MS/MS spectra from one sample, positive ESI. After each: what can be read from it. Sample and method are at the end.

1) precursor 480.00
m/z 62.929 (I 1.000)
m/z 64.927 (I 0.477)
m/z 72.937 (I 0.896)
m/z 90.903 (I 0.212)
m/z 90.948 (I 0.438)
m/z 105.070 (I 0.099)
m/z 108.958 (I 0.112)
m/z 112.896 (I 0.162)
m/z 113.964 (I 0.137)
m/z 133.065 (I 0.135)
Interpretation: Likely inorganic or metal-containing ion. This scan alone may not settle the call. Confidence 0.78. Observed at 24.0 min.

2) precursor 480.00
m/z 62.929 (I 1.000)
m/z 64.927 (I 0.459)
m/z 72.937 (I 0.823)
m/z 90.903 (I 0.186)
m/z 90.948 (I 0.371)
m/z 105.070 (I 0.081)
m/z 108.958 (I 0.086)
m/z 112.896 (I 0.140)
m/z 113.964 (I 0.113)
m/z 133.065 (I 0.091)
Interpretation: Likely inorganic or metal-containing ion. Confidence 0.80. Observed at 24.0 min.

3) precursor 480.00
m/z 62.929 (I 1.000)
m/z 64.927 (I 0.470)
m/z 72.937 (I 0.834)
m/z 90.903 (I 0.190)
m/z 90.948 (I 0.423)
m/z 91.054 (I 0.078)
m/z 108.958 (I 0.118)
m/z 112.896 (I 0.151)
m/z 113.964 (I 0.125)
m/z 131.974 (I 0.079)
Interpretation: Likely inorganic or metal-containing ion. Confidence 0.80. Observed at 24.0 min.

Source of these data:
Study organism: Water
Material: drinking water passive sampler extract
Method: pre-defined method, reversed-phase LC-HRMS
